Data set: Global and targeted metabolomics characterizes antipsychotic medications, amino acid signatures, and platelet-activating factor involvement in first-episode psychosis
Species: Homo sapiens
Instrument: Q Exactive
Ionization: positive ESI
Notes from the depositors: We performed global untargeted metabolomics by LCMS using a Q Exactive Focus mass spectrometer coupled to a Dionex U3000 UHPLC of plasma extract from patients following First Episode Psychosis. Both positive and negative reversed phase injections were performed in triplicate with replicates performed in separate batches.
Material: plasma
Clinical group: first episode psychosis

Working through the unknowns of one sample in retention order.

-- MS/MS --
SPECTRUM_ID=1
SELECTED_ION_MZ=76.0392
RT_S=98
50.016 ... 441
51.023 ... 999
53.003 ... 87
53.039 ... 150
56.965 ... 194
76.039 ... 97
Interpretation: Ion formula C2H6NO2+; adduct and structure open. Much of the strong signal is not assigned to this ion.

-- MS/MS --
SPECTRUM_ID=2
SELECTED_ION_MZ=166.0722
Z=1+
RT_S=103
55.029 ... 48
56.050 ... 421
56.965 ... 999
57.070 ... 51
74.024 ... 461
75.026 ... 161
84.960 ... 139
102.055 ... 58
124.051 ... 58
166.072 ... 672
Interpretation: Tentative composition C6H8N5O+. The call may need more than this one scan.

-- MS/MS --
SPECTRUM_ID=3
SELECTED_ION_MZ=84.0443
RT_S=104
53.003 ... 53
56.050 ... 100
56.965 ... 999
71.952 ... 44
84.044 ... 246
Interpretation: Tentative composition C4H6NO+. A better scan would help confirm this. Much of the strong signal is not assigned to this ion.

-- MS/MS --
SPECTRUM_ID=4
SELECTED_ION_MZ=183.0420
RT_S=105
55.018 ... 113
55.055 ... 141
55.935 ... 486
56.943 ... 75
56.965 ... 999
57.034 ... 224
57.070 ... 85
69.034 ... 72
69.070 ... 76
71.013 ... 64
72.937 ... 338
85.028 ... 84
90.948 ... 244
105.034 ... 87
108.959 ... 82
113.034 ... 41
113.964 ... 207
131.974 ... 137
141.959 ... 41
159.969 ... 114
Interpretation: Reads as iron adduct ion (FeC3H15N2O3+).

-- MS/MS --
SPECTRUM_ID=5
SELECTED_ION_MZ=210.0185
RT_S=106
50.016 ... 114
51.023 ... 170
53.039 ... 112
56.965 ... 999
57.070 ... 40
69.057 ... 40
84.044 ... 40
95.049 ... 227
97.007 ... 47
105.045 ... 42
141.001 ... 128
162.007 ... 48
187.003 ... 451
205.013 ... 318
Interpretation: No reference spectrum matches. Formula: undetermined. Low-mass fragments fit 53.039 C4H5+, 51.023 C4H3+.

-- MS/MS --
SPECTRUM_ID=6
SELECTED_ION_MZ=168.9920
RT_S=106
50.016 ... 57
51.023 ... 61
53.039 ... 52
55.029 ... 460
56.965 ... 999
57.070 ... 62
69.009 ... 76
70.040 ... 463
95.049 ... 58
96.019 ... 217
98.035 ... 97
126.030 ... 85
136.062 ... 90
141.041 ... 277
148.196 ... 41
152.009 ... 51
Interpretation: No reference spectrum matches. Formula: undetermined.

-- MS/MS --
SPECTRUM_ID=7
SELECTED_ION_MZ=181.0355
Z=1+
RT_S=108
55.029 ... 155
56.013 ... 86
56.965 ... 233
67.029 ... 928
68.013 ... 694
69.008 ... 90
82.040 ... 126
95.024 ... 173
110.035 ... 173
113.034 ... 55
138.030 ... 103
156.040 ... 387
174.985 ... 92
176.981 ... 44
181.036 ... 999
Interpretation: Likely formula C6H4N4O3 ([M+H]+, ion C6H5N4O3+).
Chance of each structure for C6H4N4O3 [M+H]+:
0.24 Violapterin, Oc1cnc2c(O)nc(O)nc2n1
0.06 O=c1cnc2[nH]c(=O)[nH]c(=O)c2[nH]1
0.03 3-methylpurine-2,6,8-trione, Cn1c(=O)[nH]c(=O)c2c1=NC(=O)N=2
0.67 none of these
Assigned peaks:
m/z 181.036 C6H5N4O3+ precursor
m/z 138.030 C5H4N3O2+
m/z 113.034 C4H5N2O2+
m/z 110.035 C4H4N3O+
m/z 95.024 C4H3N2O+
m/z 82.040 C3H4N3+
m/z 69.008 C2HN2O+
m/z 68.013 C3H2NO+
m/z 67.029 C3H3N2+
m/z 56.013 C2H2NO+
m/z 55.029 C2H3N2+

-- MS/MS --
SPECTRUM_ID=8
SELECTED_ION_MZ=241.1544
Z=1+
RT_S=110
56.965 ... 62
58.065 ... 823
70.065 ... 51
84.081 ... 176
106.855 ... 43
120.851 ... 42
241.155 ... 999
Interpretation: Tentative composition C12H21N2O3+.
Assigned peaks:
m/z 241.155 C12H21N2O3+ precursor
m/z 84.081 C5H10N+
m/z 70.065 C4H8N+
m/z 58.065 C3H8N+

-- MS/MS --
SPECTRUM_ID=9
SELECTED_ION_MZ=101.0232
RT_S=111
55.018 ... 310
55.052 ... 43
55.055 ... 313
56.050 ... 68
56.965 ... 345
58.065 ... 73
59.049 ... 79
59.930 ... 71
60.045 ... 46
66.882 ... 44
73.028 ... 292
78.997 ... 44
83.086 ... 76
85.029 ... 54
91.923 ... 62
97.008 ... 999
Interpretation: Ion formula C4H5O3+; adduct and structure open. Much of the strong signal is not assigned to this ion.

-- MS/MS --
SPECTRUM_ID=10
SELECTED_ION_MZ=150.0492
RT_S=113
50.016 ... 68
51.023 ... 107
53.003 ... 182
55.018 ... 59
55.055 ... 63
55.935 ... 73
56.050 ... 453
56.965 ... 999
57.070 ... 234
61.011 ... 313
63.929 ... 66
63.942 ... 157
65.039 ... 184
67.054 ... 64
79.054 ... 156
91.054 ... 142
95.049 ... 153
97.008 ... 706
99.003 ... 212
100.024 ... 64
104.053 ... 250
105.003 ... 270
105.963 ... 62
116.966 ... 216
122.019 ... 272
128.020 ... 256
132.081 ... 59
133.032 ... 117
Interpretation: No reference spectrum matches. Formula: undetermined. Precursor loses C2H4 to 122.019. Low-mass fragments fit 91.054 C7H7+, 79.054 C6H7+.

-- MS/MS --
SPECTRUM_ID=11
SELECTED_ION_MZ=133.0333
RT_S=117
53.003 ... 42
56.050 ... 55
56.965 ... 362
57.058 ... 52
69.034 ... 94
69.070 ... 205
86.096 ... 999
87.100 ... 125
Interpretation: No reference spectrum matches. Formula: undetermined. Low-mass fragments fit 69.070 C5H9+, 69.034 C4H5O+.

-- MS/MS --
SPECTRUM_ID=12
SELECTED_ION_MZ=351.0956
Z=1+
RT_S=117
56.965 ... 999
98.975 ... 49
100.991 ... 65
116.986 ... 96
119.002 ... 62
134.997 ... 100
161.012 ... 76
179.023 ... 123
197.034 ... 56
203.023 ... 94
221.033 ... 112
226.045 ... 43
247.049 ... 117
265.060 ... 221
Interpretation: Reads as calcium adduct ion (CaC12H23O9+).

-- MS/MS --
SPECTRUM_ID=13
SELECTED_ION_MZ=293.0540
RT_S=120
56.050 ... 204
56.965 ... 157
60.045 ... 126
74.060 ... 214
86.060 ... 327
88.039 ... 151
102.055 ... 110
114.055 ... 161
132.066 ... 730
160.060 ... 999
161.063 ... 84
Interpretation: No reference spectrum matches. Formula: undetermined. Low-mass fragments fit 160.060 C6H10NO4+, 132.066 C5H10NO3+, 114.055 C5H8NO2+, 102.055 C4H8NO2+, 88.039 C3H6NO2+, 86.060 C4H8NO+, 74.060 C3H8NO+, 60.045 C2H6NO+, 56.050 C3H6N+.

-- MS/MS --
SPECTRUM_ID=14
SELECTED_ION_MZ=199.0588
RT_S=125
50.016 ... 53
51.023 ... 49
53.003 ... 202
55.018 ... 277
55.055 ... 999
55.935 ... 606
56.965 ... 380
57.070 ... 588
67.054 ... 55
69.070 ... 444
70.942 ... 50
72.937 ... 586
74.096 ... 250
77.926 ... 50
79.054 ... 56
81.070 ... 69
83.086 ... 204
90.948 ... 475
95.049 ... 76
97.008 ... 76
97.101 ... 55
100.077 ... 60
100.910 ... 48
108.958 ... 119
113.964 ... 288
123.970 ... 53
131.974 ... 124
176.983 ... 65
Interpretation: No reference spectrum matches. Formula: undetermined. Low-mass fragments fit 95.049 C6H7O+, 81.070 C6H9+, 79.054 C6H7+, 69.070 C5H9+, 67.054 C5H7+, 57.070 C4H9+, 55.055 C4H7+, 55.018 C3H3O+.

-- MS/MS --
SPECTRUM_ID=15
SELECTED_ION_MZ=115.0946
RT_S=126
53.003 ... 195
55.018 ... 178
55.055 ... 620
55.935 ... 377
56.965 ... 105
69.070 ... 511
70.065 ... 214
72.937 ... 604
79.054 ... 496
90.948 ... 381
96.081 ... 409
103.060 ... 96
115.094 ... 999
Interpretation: [M+H]+ of C6H11NO; best candidate, uncertain: Caprolactam, OC1=NCCCCC1. What was isolated is the M+1 isotope of that ion.

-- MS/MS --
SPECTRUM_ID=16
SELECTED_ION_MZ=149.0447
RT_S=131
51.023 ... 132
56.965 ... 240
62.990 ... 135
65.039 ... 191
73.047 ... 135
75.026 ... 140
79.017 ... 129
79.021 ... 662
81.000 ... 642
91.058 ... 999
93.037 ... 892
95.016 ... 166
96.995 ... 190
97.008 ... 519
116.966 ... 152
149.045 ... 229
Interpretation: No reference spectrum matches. Formula: undetermined.

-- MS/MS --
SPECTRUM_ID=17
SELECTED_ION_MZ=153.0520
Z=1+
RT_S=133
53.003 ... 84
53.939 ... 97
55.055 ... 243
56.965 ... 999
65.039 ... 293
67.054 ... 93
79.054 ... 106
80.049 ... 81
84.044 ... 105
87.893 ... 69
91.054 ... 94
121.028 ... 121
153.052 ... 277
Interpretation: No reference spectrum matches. Formula: undetermined. Low-mass fragments fit 84.044 C4H6NO+, 80.049 C5H6N+, 67.054 C5H7+, 55.055 C4H7+.

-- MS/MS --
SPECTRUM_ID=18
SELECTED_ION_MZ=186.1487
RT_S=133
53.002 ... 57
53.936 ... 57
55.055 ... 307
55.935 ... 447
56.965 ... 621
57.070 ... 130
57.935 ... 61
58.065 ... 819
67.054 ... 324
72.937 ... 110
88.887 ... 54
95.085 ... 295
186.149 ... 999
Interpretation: Tentative composition C10H20NO2+.
Assigned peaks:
m/z 186.149 C10H20NO2+ precursor
m/z 95.085 C7H11+
m/z 67.054 C5H7+
m/z 58.065 C3H8N+
m/z 57.070 C4H9+
m/z 55.055 C4H7+
m/z 53.002 C3HO+

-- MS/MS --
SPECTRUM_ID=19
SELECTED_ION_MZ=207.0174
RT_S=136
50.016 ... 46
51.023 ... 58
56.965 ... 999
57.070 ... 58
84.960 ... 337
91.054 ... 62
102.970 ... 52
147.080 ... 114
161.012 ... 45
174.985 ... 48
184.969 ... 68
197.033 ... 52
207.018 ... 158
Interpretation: Reads as calcium adduct ion (CaC5H11O6+).
